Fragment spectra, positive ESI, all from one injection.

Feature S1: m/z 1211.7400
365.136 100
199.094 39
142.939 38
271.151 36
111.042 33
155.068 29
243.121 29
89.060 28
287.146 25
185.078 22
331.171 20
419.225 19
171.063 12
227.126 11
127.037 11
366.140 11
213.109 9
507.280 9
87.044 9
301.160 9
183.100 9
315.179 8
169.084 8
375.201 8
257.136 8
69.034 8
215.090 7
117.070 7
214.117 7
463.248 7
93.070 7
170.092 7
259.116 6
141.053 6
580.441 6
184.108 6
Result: [M+Na]+ of C59H112O23; best candidate, uncertain: CCCCCCCCCc1ccc(OCCOCCOCCOCCOCCOCCOCCOCCOCCOCCOCCOCCOCCOCCOCCOCCOCCOCCOCCOCCOCCOCCO)cc1. Another ion of the same compound would help confirm this. Estimated probability 0.63. tR 4.3 min.
Peaks: m/z 69.034 C4H5O+; m/z 87.044 C4H7O2+; m/z 89.060 C4H9O2+; m/z 93.070 C7H9+; m/z 111.042 C4H8NaO2+; m/z 117.070 C9H9+; m/z 127.037 C4H8NaO3+; m/z 141.053 C5H10NaO3+; m/z 155.068 C6H12NaO3+; m/z 169.084 C7H14NaO3+; m/z 171.063 C6H12NaO4+; m/z 183.100 C8H16NaO3+; m/z 185.078 C7H14NaO4+; m/z 199.094 C8H16NaO4+; m/z 213.109 C9H18NaO4+; m/z 215.090 C8H16NaO5+; m/z 243.121 C10H20NaO5+; m/z 257.136 C11H22NaO5+; m/z 259.116 C10H20NaO6+; m/z 271.151 C12H24NaO5+; m/z 287.146 C12H24NaO6+; m/z 301.160 C22H21O+

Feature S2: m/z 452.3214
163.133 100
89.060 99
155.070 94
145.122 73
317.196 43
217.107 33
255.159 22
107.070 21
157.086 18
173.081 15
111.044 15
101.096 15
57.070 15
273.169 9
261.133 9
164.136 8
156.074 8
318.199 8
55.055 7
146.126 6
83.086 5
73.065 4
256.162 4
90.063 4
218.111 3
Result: [M+NH4]+ of C22H42O8, probably Bis[2-(2-butoxyethoxy)ethyl] hexandioate, CCCCOCCOCCOC(=O)CCCCC(=O)OCCOCCOCCCC. Estimated probability 0.71. tR 4.2 min.
Peaks: m/z 55.055 C4H7+; m/z 57.070 C4H9+; m/z 73.065 C4H9O+; m/z 83.086 C6H11+; m/z 89.060 C4H9O2+; m/z 101.096 C6H13O+; m/z 107.070 C4H11O3+; m/z 111.044 C6H7O2+; m/z 145.122 C8H17O2+; m/z 155.070 C8H11O3+; m/z 157.086 C8H13O3+; m/z 163.133 C8H19O3+; m/z 173.081 C8H13O4+; m/z 217.107 C10H17O5+
Ranked candidates for C22H42O8 [M+NH4]+: 0.71 Bis[2-(2-butoxyethoxy)ethyl] hexandioate, CCCCOCCOCCOC(=O)CCCCC(=O)OCCOCCOCCCC; 0.03 bis[2-(2-butoxyethoxy)ethyl] 2-propylpropanedioate, CCCCOCCOCCOC(=O)C(CCC)C(=O)OCCOCCOCCCC; 0.26 something else

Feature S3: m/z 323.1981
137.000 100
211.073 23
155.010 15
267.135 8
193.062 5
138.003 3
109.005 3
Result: [M+H]+ of C15H31O5P, probably butyl 3-dibutoxyphosphorylpropanoate, CCCCOC(=O)CCP(=O)(OCCCC)OCCCC. Likely class: Organic phosphonic acids and derivatives. Estimated probability 0.73. tR 4.1 min.
Peaks: m/z 137.000 C3H6O4P+; m/z 155.010 C3H8O5P+; m/z 193.062 C7H14O4P+; m/z 211.073 C7H16O5P+; m/z 267.135 C11H24O5P+ (C4H8 lost)
Ranked candidates for C15H31O5P [M+H]+: 0.73 butyl 3-dibutoxyphosphorylpropanoate, CCCCOC(=O)CCP(=O)(OCCCC)OCCCC; 0.27 something else

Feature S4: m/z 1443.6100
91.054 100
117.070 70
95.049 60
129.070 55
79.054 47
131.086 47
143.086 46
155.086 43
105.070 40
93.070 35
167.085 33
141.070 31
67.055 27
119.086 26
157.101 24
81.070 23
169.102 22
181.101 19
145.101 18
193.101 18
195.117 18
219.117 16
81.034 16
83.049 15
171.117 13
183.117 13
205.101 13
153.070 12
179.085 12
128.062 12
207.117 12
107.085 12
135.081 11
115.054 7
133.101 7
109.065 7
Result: By mass alone: 171.117 C13H15+, 169.102 C13H13+, 157.101 C12H13+, 155.086 C12H11+, 145.101 C11H13+, 143.086 C11H11+, 141.070 C11H9+, 133.101 C10H13+, 131.086 C10H11+, 129.070 C10H9+, 119.086 C9H11+, 117.070 C9H9+, 115.054 C9H7+, 107.085 C8H11+, 105.070 C8H9+, 93.070 C7H9+, 91.054 C7H7+, 81.070 C6H9+, 79.054 C6H7+, 67.055 C5H7+. Commonly read as 91.054 (benzyl or tropylium), though other structures fit. tR 4.1 min.

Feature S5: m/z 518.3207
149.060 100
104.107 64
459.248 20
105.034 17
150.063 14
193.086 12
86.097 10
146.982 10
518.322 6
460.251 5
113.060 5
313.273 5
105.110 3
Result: Probably LPC 16:0, C24H50NO7P, as [M+Na]+. Estimated probability 0.72. tR 4.1 min.
Peaks: m/z 86.097 C5H12N+; m/z 104.107 C5H14NO+; m/z 105.034 C7H5O+; m/z 113.060 C6H9O2+; m/z 146.982 C2H5NaO4P+; m/z 149.060 C9H9O2+; m/z 193.086 C11H13O3+; m/z 313.273 C19H37O3+; m/z 459.248 C21H41NaO7P+ (C3H9N lost); m/z 518.322 C24H50NNaO7P+ (precursor)

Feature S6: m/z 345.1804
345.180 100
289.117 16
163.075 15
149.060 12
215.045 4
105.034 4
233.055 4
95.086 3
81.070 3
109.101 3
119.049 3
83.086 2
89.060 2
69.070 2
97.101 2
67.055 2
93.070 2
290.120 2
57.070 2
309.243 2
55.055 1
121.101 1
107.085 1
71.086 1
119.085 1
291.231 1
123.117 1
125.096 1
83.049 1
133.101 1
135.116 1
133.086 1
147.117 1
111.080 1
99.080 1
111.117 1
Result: Best ion formula, uncertain: C19H25N2O4+. This spectrum alone may not be enough to confirm it. Estimated probability 0.52. tR 4.1 min.
Peaks: m/z 55.055 C4H7+; m/z 57.070 C4H9+; m/z 67.055 C5H7+; m/z 69.070 C5H9+; m/z 71.086 C5H11+; m/z 81.070 C6H9+; m/z 83.049 C5H7O+; m/z 83.086 C6H11+; m/z 93.070 C7H9+; m/z 95.086 C7H11+; m/z 97.101 C7H13+; m/z 99.080 C6H11O+; m/z 105.034 C7H5O+; m/z 107.085 C8H11+; m/z 109.101 C8H13+; m/z 111.080 C7H11O+; m/z 111.117 C8H15+; m/z 119.049 C8H7O+; m/z 119.085 C9H11+; m/z 121.101 C9H13+; m/z 123.117 C9H15+; m/z 125.096 C8H13O+; m/z 133.101 C10H13+; m/z 135.116 C10H15+; m/z 147.117 C11H15+; m/z 149.060 C9H9O2+; m/z 163.075 C10H11O2+; m/z 215.045 C11H7N2O3+; m/z 233.055 C11H9N2O4+; m/z 289.117 C15H17N2O4+ (C4H8 lost); m/z 345.180 C19H25N2O4+ (precursor)

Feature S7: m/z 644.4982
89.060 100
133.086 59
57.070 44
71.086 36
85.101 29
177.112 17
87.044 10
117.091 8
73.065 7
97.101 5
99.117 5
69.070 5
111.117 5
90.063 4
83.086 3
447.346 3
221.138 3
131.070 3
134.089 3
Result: Tentatively CCCCCCCCCCCCOCCOCCOCCOCCOCCOCCOCCOCCOCCOCCO or a related isomer (C32H66O11, [M+NH4]+). Likely class: Organooxygen compounds. Estimated probability 0.54. tR 4.4 min.
Peaks: m/z 57.070 C4H9+; m/z 69.070 C5H9+; m/z 71.086 C5H11+; m/z 73.065 C4H9O+; m/z 85.101 C6H13+; m/z 87.044 C4H7O2+; m/z 89.060 C4H9O2+; m/z 97.101 C7H13+; m/z 99.117 C7H15+; m/z 111.117 C8H15+; m/z 117.091 C6H13O2+; m/z 133.086 C6H13O3+; m/z 177.112 C8H17O4+
Ranked candidates for C32H66O11 [M+NH4]+: 0.54 CCCCCCCCCCCCOCCOCCOCCOCCOCCOCCOCCOCCOCCOCCO; 0.46 something else

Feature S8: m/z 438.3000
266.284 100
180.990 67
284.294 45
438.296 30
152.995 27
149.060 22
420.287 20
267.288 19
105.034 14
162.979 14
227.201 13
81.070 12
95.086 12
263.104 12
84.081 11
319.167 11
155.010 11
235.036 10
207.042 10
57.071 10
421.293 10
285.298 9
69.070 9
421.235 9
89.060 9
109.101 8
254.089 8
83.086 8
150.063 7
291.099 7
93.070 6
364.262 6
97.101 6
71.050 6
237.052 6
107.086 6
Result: C21H45NO6P+; most likely C21H44NO6P as [M+H]+. No structure assigned. This scan alone may not settle the call. Estimated probability 0.84. tR 4.2 min.
Peaks: m/z 57.071 C4H9+; m/z 69.070 C5H9+; m/z 71.050 C4H7O+; m/z 81.070 C6H9+; m/z 83.086 C6H11+; m/z 84.081 C5H10N+; m/z 93.070 C7H9+; m/z 95.086 C7H11+; m/z 97.101 C7H13+; m/z 105.034 C7H5O+; m/z 107.086 C8H11+; m/z 109.101 C8H13+; m/z 149.060 C9H9O2+; m/z 152.995 C3H6O5P+; m/z 155.010 C3H8O5P+; m/z 162.979 C4H4O5P+; m/z 180.990 C4H6O6P+; m/z 207.042 C7H12O5P+; m/z 227.201 C14H27O2+; m/z 237.052 C8H14O6P+; m/z 266.284 C18H36N+; m/z 284.294 C18H38NO+; m/z 364.262 C18H39NO4P+ (C3H6O2 lost); m/z 420.287 C21H43NO5P+ (H2O lost); m/z 438.296 C21H45NO6P+ (precursor)
Ranked candidates for C21H44NO6P [M+H]+: 0.05 CCCCCCCCCCCCCCC=CNCCOP(=O)(O)OCC(O)CO (in silico); 0.04 CCCCCCCCCCCCCCC=COCC(CO)OP(=O)(O)OCCN; 0.91 something else

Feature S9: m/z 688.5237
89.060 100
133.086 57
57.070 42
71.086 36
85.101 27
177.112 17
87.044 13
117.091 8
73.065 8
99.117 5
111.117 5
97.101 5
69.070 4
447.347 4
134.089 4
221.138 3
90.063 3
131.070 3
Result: Tentatively CCCCCCCCCCCCOCCOCCOCCOCCOCCOCCOCCOCCOCCOCCOCCO or a related isomer (C34H70O12, [M+NH4]+). Likely class: Organooxygen compounds. Estimated probability 0.57. tR 4.4 min.
Peaks: m/z 57.070 C4H9+; m/z 69.070 C5H9+; m/z 71.086 C5H11+; m/z 73.065 C4H9O+; m/z 85.101 C6H13+; m/z 87.044 C4H7O2+; m/z 89.060 C4H9O2+; m/z 97.101 C7H13+; m/z 99.117 C7H15+; m/z 111.117 C8H15+; m/z 117.091 C6H13O2+; m/z 133.086 C6H13O3+; m/z 177.112 C8H17O4+
Ranked candidates for C34H70O12 [M+NH4]+: 0.57 CCCCCCCCCCCCOCCOCCOCCOCCOCCOCCOCCOCCOCCOCCOCCO; 0.43 something else

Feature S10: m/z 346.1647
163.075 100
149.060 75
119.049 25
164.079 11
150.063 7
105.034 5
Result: Tentatively 2-(2-benzoyloxyethoxy)ethyl 4-methylbenzoate, Cc1ccc(C(=O)OCCOCCOC(=O)c2ccccc2)cc1 or a related isomer (C19H20O5, [M+NH4]+). Estimated probability 0.51. tR 4.1 min.
Peaks: m/z 105.034 C7H5O+; m/z 119.049 C8H7O+; m/z 149.060 C9H9O2+; m/z 163.075 C10H11O2+
Ranked candidates for C19H20O5 [M+NH4]+: 0.39 2-(2-benzoyloxyethoxy)ethyl 4-methylbenzoate, Cc1ccc(C(=O)OCCOCCOC(=O)c2ccccc2)cc1; 0.04 Cc1cccc(C(=O)OCCOCCOC(=O)c2ccccc2)c1 (in silico); 0.57 something else

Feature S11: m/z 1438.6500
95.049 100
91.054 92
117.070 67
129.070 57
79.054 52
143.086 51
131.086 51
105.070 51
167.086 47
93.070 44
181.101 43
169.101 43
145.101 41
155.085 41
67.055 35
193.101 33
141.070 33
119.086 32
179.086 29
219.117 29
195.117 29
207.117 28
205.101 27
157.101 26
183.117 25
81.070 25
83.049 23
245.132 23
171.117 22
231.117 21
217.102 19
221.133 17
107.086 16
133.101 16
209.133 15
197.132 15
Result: By mass alone: 171.117 C13H15+, 169.101 C13H13+, 157.101 C12H13+, 155.085 C12H11+, 145.101 C11H13+, 143.086 C11H11+, 141.070 C11H9+, 133.101 C10H13+, 131.086 C10H11+, 129.070 C10H9+, 119.086 C9H11+, 117.070 C9H9+, 107.086 C8H11+, 105.070 C8H9+, 93.070 C7H9+, 91.054 C7H7+, 81.070 C6H9+, 79.054 C6H7+, 67.055 C5H7+. Commonly read as 91.054 (benzyl or tropylium), though other structures fit. tR 4.1 min.

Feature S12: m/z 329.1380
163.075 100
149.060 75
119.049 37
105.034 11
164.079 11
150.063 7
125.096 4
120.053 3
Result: [M+H]+ of C19H20O5; best candidate, uncertain: 2-(2-benzoyloxyethoxy)ethyl 4-methylbenzoate, Cc1ccc(C(=O)OCCOCCOC(=O)c2ccccc2)cc1. Likely class: Benzene and substituted derivatives. Estimated probability 0.62. tR 4.1 min.
Peaks: m/z 105.034 C7H5O+; m/z 119.049 C8H7O+; m/z 125.096 C8H13O+; m/z 149.060 C9H9O2+; m/z 163.075 C10H11O2+
Ranked candidates for C19H20O5 [M+H]+: 0.62 2-(2-benzoyloxyethoxy)ethyl 4-methylbenzoate, Cc1ccc(C(=O)OCCOCCOC(=O)c2ccccc2)cc1; 0.38 something else

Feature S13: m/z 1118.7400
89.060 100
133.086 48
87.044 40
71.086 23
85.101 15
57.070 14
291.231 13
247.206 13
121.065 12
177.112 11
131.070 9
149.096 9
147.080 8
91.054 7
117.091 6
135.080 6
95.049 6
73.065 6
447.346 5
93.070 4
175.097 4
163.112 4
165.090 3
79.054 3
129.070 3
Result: By mass alone: 91.054 C7H7+, 89.060 C4H9O2+, 87.044 C4H7O2+, 85.101 C6H13+, 71.086 C5H11+, 57.070 C4H9+. Commonly read as 89.060 (polyethylene glycol unit), though other structures fit. tR 4.4 min.

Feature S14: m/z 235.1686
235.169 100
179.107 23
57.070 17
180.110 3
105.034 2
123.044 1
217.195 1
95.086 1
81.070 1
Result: [M+H]+ of C15H22O2, probably 3,5-Ditert-butyl-4-hydroxybenzaldehyde, CC(C)(C)c1cc(C=O)cc(C(C)(C)C)c1O. Estimated probability 0.87. tR 4.2 min.
Peaks: m/z 57.070 C4H9+; m/z 95.086 C7H11+; m/z 105.034 C7H5O+ benzoyl; m/z 123.044 C7H7O2+; m/z 179.107 C11H15O2+ (C4H8 lost); m/z 235.169 C15H23O2+ (precursor)
Ranked candidates for C15H22O2 [M+H]+: 0.87 3,5-Ditert-butyl-4-hydroxybenzaldehyde, CC(C)(C)c1cc(C=O)cc(C(C)(C)C)c1O; 0.06 3,5-Di-tert-butylsalicylaldehyde, CC(C)(C)c1cc(C=O)c(O)c(C(C)(C)C)c1; 0.07 something else

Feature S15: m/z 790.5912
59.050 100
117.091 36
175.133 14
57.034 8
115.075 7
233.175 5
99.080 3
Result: [M+NH4]+ of C39H80O14, probably CC(O)COC(C)COC(C)COC(C)COC(C)COC(C)COC(C)COC(C)COC(C)COC(C)COC(C)COC(C)COC(C)CO. Likely class: Organooxygen compounds. Estimated probability 0.77. tR 4.1 min.
Peaks: m/z 57.034 C3H5O+; m/z 59.050 C3H7O+; m/z 115.075 C6H11O2+; m/z 117.091 C6H13O2+; m/z 175.133 C9H19O3+; m/z 233.175 C12H25O4+
Ranked candidates for C39H80O14 [M+NH4]+: 0.77 CC(O)COC(C)COC(C)COC(C)COC(C)COC(C)COC(C)COC(C)COC(C)COC(C)COC(C)COC(C)COC(C)CO; 0.23 something else

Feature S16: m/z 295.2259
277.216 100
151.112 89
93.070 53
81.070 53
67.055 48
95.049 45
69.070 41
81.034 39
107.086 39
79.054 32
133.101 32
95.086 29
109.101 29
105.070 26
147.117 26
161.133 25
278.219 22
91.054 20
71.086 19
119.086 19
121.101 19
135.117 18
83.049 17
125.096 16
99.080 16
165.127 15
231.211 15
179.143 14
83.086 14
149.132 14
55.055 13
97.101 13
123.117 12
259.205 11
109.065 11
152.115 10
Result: A weak lead: FA 18:3;O, C18H30O3, [M+H]+. Estimated probability 0.56. tR 4.3 min.
Peaks: m/z 55.055 C4H7+; m/z 67.055 C5H7+; m/z 69.070 C5H9+; m/z 71.086 C5H11+; m/z 79.054 C6H7+; m/z 81.034 C5H5O+; m/z 81.070 C6H9+; m/z 83.049 C5H7O+; m/z 83.086 C6H11+; m/z 91.054 C7H7+; m/z 93.070 C7H9+; m/z 95.049 C6H7O+; m/z 95.086 C7H11+; m/z 97.101 C7H13+; m/z 99.080 C6H11O+; m/z 105.070 C8H9+; m/z 107.086 C8H11+; m/z 109.065 C7H9O+; m/z 109.101 C8H13+; m/z 119.086 C9H11+; m/z 121.101 C9H13+; m/z 123.117 C9H15+; m/z 125.096 C8H13O+; m/z 133.101 C10H13+; m/z 135.117 C10H15+; m/z 147.117 C11H15+; m/z 149.132 C11H17+; m/z 151.112 C10H15O+; m/z 161.133 C12H17+; m/z 165.127 C11H17O+; m/z 179.143 C12H19O+; m/z 231.211 C17H27+ (CH2O2 + H2O lost); m/z 259.205 C18H27O+ (2 H2O lost); m/z 277.216 C18H29O2+ (H2O lost)

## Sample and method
Species: Homo sapiens
Mass spectrometer: Q Exactive
Material: feces
Extract: ethanol-water (9:1)
Method: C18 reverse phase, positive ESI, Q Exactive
Time: day 5
Repository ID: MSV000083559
